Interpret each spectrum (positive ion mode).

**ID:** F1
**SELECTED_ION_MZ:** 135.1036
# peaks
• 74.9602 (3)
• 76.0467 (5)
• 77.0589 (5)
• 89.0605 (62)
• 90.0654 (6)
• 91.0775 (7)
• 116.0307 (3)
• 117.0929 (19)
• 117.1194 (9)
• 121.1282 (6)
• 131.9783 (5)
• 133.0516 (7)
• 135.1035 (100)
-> Precursor loses H2O to 117.0929, C2H6O to 89.0605. Eluted at 0.8 min.

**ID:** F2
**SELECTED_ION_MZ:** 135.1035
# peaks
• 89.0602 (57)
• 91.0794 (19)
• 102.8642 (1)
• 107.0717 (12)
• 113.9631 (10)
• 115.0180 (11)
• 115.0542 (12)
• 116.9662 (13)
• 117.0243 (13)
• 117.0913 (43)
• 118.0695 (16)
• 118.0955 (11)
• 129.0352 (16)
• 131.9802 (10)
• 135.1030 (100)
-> Precursor loses H2O to 117.0913, C2H4 to 107.0717, C2H6O to 89.0602. Low-mass fragments fit 117.0913 C6H13O2+, 89.0602 C4H9O2+. Eluted at 0.8 min.

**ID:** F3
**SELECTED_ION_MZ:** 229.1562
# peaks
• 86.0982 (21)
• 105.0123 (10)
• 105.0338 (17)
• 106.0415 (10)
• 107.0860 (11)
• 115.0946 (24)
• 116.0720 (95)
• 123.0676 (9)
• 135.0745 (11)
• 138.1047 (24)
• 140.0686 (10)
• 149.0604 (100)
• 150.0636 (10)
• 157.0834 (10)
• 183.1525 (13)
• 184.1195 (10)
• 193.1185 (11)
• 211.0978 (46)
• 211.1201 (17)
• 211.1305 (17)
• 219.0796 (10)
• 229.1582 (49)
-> Low-mass fragments fit 107.0860 C8H11+. Eluted at 1.0 min.

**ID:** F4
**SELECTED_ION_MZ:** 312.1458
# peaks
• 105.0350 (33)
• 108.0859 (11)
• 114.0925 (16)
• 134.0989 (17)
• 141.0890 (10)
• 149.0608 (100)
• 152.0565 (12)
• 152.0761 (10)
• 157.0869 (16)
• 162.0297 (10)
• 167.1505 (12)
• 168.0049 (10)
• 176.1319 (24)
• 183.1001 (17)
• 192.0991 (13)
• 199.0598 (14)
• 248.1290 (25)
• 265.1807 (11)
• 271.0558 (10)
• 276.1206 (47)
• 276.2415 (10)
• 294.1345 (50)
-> Precursor loses H2O to 294.1345, CH2O2 + H2O to 248.1290. Eluted at 1.1 min.

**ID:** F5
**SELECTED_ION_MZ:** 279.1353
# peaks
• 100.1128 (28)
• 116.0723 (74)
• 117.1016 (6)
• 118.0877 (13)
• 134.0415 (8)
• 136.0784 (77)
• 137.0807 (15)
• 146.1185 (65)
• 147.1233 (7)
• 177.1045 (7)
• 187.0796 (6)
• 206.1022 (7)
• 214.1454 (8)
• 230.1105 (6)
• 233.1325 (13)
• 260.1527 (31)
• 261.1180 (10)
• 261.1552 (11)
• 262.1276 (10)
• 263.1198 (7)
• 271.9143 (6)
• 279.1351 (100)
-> Low-mass fragments fit 117.1016 C5H13N2O+. Eluted at 0.9 min.

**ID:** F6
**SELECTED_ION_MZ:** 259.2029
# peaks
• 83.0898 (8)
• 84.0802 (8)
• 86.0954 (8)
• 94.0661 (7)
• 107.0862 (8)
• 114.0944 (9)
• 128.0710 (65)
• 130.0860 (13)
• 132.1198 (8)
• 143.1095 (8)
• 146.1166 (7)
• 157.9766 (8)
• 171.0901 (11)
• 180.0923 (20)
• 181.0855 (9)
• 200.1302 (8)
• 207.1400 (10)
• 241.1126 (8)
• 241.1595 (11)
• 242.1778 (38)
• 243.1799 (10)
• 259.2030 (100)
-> Low-mass fragments fit 130.0860 C6H12NO2+, 128.0710 C6H10NO2+, 84.0802 C5H10N+. Eluted at 1.0 min.

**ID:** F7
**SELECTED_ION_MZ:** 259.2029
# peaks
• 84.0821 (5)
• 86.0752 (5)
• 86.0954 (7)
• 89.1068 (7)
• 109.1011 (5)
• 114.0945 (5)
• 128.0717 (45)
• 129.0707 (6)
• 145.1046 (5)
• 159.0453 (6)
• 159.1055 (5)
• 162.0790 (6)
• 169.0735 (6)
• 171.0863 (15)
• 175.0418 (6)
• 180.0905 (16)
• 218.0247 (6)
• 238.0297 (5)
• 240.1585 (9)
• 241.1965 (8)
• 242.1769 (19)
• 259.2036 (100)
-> Low-mass fragments fit 109.1011 C8H13+, 89.1068 C4H13N2+. Eluted at 1.0 min.

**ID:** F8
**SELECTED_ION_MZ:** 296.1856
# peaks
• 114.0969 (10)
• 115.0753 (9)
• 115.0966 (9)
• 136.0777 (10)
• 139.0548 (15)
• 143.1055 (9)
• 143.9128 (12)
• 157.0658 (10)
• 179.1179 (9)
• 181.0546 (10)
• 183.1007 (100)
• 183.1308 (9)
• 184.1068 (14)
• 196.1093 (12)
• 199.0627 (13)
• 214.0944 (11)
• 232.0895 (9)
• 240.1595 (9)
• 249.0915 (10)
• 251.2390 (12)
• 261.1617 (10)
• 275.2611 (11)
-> Best ion formula, uncertain: C16H26NO4+. Eluted at 1.1 min.

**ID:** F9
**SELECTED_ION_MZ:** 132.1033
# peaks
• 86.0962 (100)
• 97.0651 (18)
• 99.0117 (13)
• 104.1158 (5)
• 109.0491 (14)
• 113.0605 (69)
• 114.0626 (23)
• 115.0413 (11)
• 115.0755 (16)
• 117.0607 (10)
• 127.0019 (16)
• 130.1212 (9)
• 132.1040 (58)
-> Precursor loses NH3 to 115.0755, H2O + NH3 to 97.0651, CH2O2 to 86.0962. Low-mass fragments fit 115.0755 C6H11O2+, 86.0962 C5H12N+. Eluted at 1.0 min.

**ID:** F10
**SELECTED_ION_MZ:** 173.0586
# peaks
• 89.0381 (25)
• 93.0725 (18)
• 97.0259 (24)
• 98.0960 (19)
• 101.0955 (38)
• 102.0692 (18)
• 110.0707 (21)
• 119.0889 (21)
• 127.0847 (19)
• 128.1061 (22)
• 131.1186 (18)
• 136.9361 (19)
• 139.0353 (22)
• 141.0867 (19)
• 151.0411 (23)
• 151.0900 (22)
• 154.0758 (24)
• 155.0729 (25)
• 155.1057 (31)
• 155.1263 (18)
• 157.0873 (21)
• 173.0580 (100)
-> Low-mass fragments fit 98.0960 C6H12N+, 89.0381 C7H5+. Eluted at 0.8 min.

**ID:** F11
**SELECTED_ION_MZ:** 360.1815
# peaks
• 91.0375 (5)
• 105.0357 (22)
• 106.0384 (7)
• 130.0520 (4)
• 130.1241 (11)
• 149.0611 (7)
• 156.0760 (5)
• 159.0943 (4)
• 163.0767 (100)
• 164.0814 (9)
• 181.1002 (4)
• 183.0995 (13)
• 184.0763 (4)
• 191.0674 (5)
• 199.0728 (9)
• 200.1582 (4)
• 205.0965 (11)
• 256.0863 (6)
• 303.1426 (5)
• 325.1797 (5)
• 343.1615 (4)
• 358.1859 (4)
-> The ion is C20H26NO5+. Eluted at 1.0 min.

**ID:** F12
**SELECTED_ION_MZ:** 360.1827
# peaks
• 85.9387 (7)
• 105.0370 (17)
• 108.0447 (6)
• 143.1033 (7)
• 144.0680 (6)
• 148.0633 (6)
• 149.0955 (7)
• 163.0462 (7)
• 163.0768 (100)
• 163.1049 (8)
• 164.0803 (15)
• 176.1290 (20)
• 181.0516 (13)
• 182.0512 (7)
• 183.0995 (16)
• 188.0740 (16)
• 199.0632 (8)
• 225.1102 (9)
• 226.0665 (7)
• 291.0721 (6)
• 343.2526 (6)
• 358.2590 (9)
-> Best ion formula, uncertain: C20H26NO5+. A better scan would help confirm this. Eluted at 1.0 min.

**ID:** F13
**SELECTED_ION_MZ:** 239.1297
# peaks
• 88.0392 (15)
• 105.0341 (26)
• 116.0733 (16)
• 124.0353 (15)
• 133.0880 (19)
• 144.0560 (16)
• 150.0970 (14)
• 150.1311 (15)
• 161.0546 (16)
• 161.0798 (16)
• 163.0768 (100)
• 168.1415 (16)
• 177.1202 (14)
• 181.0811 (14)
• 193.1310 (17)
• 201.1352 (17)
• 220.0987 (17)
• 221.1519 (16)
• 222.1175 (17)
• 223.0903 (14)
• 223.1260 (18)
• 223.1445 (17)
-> Best ion formula, uncertain: C13H19O4+. A better scan would help confirm this. Some main peaks are unassigned, so the spectrum may be mixed. Eluted at 1.1 min.

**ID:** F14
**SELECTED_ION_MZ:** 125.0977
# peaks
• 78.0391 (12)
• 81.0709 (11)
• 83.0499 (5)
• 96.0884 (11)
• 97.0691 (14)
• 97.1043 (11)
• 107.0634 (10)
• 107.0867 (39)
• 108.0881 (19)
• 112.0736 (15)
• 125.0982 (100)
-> Precursor loses H2O to 107.0867, C3H6 to 83.0499. Eluted at 0.9 min.

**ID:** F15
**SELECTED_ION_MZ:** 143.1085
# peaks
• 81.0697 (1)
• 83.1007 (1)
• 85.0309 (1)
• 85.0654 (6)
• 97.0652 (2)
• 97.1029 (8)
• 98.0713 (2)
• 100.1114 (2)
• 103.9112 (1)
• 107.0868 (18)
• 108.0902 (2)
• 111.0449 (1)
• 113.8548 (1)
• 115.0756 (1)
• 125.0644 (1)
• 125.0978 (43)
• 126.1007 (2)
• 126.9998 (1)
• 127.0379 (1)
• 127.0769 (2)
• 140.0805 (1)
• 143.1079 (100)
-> Precursor loses H2O to 125.0978, 2 H2O to 107.0868, CH2O2 to 97.1029. Low-mass fragments fit 85.0654 C5H9O+. Eluted at 0.9 min.

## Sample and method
Organism: Homo sapiens
Acquired on: maXis
Preparation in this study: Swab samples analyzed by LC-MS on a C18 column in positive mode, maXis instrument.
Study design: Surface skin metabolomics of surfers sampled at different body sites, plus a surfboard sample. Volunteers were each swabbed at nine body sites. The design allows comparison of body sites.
This injection: material: swab, mouth; method: C18 column, positive mode, maXis
Study: Surferbiome London
